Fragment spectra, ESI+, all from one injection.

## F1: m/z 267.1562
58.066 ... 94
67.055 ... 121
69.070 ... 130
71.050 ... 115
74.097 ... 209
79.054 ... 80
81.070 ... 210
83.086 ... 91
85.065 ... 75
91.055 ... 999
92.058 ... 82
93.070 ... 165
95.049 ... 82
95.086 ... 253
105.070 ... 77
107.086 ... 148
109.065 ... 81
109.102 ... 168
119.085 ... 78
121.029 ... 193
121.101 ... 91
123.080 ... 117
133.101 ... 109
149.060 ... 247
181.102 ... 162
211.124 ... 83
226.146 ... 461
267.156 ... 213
Low-mass fragments fit 109.102 C8H13+, 95.086 C7H11+, 85.065 C5H9O+, 83.086 C6H11+, 81.070 C6H9+, 74.097 C4H12N+, 71.050 C4H7O+, 69.070 C5H9+, 58.066 C3H8N+. tR 293 s.

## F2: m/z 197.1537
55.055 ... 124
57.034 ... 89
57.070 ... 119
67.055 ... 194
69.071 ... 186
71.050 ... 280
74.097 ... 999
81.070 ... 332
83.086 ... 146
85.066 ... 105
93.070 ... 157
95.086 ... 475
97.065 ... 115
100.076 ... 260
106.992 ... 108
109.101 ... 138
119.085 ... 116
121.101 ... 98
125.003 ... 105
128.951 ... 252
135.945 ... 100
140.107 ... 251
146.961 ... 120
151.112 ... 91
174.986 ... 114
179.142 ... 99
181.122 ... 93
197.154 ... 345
Composition C12H21O2+; not identified further. (p = 0.99). tR 293 s.
Annotated peaks: 55.055 C4H7+; 57.034 C3H5O+; 57.070 C4H9+; 67.055 C5H7+; 69.071 C5H9+; 71.050 C4H7O+; 81.070 C6H9+; 83.086 C6H11+; 85.066 C5H9O+; 93.070 C7H9+; 95.086 C7H11+; 97.065 C6H9O+; 109.101 C8H13+; 119.085 C9H11+; 121.101 C9H13+; 151.112 C10H15O+; 181.122 C11H17O2+; 197.154 C12H21O2+ precursor

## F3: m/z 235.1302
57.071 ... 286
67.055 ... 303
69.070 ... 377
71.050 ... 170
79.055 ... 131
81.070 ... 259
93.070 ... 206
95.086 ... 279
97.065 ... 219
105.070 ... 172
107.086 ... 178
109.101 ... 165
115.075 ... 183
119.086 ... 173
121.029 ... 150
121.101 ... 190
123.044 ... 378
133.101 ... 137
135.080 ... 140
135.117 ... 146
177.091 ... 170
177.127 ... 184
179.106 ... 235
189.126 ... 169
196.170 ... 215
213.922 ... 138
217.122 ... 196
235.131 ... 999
Best ion formula, uncertain: C12H20NaO3+. Another ion of the same compound would help confirm this. (p = 0.66). tR 295 s.
Annotated peaks: 57.071 C4H9+; 67.055 C5H7+; 69.070 C5H9+; 71.050 C4H7O+; 79.055 C6H7+; 81.070 C6H9+; 93.070 C7H9+; 95.086 C7H11+; 97.065 C6H9O+; 105.070 C8H9+; 107.086 C8H11+; 109.101 C8H13+; 115.075 C6H11O2+; 119.086 C9H11+; 121.101 C9H13+; 123.044 C7H7O2+; 133.101 C10H13+; 135.080 C9H11O+; 135.117 C10H15+; 177.127 C12H17O+; 189.126 C11H18NaO+; 235.131 C12H20NaO3+ precursor

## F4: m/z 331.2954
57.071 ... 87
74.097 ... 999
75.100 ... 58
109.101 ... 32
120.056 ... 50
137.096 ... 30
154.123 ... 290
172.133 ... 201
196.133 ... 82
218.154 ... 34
Low-mass fragments fit 120.056 C6H6N3+, 74.097 C4H12N+. Tentative formulas, best first: C18H39N2O3+ 0.25. tR 295 s.

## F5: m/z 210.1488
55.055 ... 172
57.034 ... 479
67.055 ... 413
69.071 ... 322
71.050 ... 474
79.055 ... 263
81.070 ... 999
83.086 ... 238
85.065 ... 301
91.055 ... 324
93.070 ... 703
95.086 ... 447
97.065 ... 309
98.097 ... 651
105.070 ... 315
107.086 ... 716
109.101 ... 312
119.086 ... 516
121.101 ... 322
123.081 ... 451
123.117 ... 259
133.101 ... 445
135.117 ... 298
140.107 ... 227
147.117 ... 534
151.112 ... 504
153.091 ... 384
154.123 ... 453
Best ion formula, uncertain: C12H20NO2+. (p = 0.84). tR 296 s.
Annotated peaks: 55.055 C4H7+; 57.034 C3H5O+; 67.055 C5H7+; 69.071 C5H9+; 71.050 C4H7O+; 79.055 C6H7+; 81.070 C6H9+; 83.086 C6H11+; 85.065 C5H9O+; 91.055 C7H7+; 93.070 C7H9+; 95.086 C7H11+; 97.065 C6H9O+; 98.097 C6H12N+; 105.070 C8H9+; 107.086 C8H11+; 109.101 C8H13+; 119.086 C9H11+; 121.101 C9H13+; 123.081 C8H11O+; 123.117 C9H15+; 133.101 C10H13+; 135.117 C10H15+; 140.107 C8H14NO+; 147.117 C11H15+; 151.112 C10H15O+; 153.091 C9H13O2+; 154.123 C9H16NO+

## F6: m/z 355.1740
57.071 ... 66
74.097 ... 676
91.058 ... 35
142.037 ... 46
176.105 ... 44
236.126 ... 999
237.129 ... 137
Best ion formula, uncertain: C18H27O7+. Another ion of the same compound would help confirm this. (p = 0.54). tR 296 s.
Annotated peaks: 57.071 C4H9+

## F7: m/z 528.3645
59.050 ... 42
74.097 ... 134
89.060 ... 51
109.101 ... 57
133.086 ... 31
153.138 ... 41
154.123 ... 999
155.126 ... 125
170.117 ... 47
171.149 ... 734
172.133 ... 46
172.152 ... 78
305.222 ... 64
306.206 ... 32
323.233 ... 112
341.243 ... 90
Low-mass fragments fit 109.101 C8H13+, 89.060 C4H9O2+, 74.097 C4H12N+. tR 297 s.

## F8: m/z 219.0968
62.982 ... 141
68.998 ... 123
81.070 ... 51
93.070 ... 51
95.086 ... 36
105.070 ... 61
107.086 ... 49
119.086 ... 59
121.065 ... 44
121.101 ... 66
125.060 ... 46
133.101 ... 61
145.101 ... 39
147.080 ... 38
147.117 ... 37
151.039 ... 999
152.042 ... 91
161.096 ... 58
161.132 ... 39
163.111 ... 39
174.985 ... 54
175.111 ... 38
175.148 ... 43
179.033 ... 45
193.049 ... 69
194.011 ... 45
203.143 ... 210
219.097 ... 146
Low-mass fragments fit 133.101 C10H13+, 119.086 C9H11+, 105.070 C8H9+, 93.070 C7H9+, 81.070 C6H9+. tR 297 s.

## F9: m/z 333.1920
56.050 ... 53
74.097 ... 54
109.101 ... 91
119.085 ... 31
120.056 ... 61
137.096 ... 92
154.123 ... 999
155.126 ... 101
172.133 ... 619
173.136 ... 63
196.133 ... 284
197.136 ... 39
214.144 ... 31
Best ion formula, uncertain: C17H25N4O3+. Another ion of the same compound would help confirm this. (p = 0.57). tR 297 s.
Annotated peaks: 56.050 C3H6N+; 74.097 C4H12N+; 109.101 C8H13+; 120.056 C6H6N3+; 137.096 C9H13O+; 154.123 C9H16NO+; 172.133 C9H18NO2+; 196.133 C11H18NO2+

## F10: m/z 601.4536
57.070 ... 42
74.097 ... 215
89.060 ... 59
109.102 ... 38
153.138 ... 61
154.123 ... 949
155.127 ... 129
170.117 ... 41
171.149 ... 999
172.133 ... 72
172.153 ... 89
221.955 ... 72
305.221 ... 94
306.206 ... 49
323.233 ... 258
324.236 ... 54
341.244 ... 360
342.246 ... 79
Low-mass fragments fit 172.133 C9H18NO2+, 89.060 C4H9O2+, 74.097 C4H12N+. tR 298 s.

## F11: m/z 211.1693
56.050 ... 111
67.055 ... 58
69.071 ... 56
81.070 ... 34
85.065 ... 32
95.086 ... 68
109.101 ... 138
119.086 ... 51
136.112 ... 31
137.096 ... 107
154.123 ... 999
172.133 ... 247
Best ion formula, uncertain: C13H23O2+. Some main peaks are unassigned, so the spectrum may be mixed. tR 298 s.

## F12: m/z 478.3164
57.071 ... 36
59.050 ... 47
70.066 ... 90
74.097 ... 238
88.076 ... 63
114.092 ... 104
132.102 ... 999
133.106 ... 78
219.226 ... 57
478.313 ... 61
Tentative formulas, best first: C27H44NO6+ 0.71. Assuming C27H44NO6+: main product ions: 132.102 C6H14NO2+, 114.092 C6H12NO+, 88.076 C4H10NO+, 74.097 C4H12N+, 70.066 C4H8N+, 59.050 C3H7O+. tR 298 s.

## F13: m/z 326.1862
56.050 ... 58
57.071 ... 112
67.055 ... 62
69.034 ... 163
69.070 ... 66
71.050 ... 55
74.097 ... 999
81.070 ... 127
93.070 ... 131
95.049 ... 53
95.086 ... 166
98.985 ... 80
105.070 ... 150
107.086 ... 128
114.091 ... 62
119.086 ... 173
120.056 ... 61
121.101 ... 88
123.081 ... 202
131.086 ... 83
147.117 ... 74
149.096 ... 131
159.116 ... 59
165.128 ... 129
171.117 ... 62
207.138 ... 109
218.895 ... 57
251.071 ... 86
Tentative formulas, best first: C19H24N3O2+ 0.77. Top candidate: [M+H]+ of C19H23N3O2. Assuming C19H24N3O2+: main product ions: 171.117 C13H15+, 165.128 C11H17O+, 149.096 C10H13O+, 147.117 C11H15+, 131.086 C10H11+, 123.081 C8H11O+, 121.101 C9H13+, 120.056 C6H6N3+, 119.086 C9H11+, 114.091 C6H12NO+, 107.086 C8H11+, 105.070 C8H9+, 95.086 C7H11+, 95.049 C6H7O+, 93.070 C7H9+, 81.070 C6H9+, 74.097 C4H12N+, 71.050 C4H7O+, 69.070 C5H9+, 69.034 C4H5O+, 67.055 C5H7+, 57.071 C4H9+, 56.050 C3H6N+. tR 298 s.

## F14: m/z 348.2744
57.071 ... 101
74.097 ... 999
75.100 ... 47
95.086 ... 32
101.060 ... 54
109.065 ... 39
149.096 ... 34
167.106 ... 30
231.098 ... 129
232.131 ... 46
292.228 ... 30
Best ion formula, uncertain: C18H38NO5+. (p = 0.85). tR 298 s.
Annotated peaks: 57.071 C4H9+; 101.060 C5H9O2+

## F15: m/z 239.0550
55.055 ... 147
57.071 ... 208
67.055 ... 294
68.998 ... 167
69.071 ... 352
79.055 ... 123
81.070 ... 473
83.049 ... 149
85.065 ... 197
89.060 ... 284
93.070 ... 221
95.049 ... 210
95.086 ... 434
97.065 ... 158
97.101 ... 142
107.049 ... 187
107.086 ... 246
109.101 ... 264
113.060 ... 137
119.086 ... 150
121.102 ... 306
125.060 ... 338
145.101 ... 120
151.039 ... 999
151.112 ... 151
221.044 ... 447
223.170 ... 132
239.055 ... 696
Ion C11H11O6+, likely [M+H]+ of C11H10O6; structure open. tR 299 s.

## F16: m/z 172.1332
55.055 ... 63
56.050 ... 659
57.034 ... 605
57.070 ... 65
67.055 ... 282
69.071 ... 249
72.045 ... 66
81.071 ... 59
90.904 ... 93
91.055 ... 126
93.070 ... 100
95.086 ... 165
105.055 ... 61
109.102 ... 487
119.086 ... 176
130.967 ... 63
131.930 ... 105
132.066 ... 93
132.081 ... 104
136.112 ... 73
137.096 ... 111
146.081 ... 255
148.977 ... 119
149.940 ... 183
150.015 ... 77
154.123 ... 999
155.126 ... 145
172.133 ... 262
Ion C9H18NO2+, likely [M+H]+ of C9H17NO2; structure open. (p = 0.78). tR 299 s.
Annotated peaks: 55.055 C4H7+; 56.050 C3H6N+; 57.034 C3H5O+; 57.070 C4H9+; 67.055 C5H7+; 69.071 C5H9+; 72.045 C3H6NO+; 81.071 C6H9+; 91.055 C7H7+; 93.070 C7H9+; 95.086 C7H11+; 109.102 C8H13+; 119.086 C9H11+; 136.112 C9H14N+; 137.096 C9H13O+; 154.123 C9H16NO+; 172.133 C9H18NO2+ precursor

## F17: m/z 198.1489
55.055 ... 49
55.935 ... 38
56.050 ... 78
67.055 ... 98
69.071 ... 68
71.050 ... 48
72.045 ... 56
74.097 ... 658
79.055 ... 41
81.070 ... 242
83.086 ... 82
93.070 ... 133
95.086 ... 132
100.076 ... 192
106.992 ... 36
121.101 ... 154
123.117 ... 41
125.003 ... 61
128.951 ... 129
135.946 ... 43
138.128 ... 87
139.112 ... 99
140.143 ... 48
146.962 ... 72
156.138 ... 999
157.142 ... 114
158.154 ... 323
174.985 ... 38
Ion C11H20NO2+, likely [M+H]+ of C11H19NO2; structure open. (p = 0.83). tR 300 s.
Annotated peaks: 55.055 C4H7+; 56.050 C3H6N+; 67.055 C5H7+; 69.071 C5H9+; 71.050 C4H7O+; 72.045 C3H6NO+; 74.097 C4H12N+; 79.055 C6H7+; 81.070 C6H9+; 83.086 C6H11+; 93.070 C7H9+; 95.086 C7H11+; 100.076 C5H10NO+; 121.101 C9H13+; 123.117 C9H15+; 138.128 C9H16N+; 139.112 C9H15O+; 140.143 C9H18N+; 156.138 C9H18NO+

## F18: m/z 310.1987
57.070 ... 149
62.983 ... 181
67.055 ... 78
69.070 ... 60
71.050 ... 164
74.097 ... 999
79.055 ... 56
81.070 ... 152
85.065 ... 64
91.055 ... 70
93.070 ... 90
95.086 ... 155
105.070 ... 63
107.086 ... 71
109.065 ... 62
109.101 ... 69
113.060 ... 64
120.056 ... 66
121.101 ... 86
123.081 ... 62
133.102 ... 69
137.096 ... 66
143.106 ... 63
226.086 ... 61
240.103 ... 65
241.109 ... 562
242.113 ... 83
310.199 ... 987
Low-mass fragments fit 120.056 C6H6N3+, 113.060 C6H9O2+, 109.101 C8H13+, 109.065 C7H9O+, 107.086 C8H11+, 105.070 C8H9+, 95.086 C7H11+, 93.070 C7H9+, 91.055 C7H7+, 85.065 C5H9O+, 81.070 C6H9+, 79.055 C6H7+, 74.097 C4H12N+, 71.050 C4H7O+, 69.070 C5H9+, 67.055 C5H7+, 57.070 C4H9+. tR 301 s.

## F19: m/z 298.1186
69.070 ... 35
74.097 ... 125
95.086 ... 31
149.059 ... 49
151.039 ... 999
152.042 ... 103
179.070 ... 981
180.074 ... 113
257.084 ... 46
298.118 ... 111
Ion C16H16N3O3+, likely [M+H]+ of C16H15N3O3; structure open. (p = 0.76). tR 301 s.
Annotated peaks: 149.059 C9H9O2+; 151.039 C8H7O3+; 179.070 C10H11O3+; 298.118 C16H16N3O3+ precursor

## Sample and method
Source given for the study: environmental samples
MS platform: Q Exactive HF
Preparation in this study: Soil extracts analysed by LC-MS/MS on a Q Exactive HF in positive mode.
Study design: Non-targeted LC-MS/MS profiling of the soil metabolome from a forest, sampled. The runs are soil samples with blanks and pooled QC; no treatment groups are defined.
Material: forest soil
Setting: forest
Method: positive mode LC-MS/MS, Q Exactive HF
Dataset: Tuebingen Forest Soil Meta-Metabolome
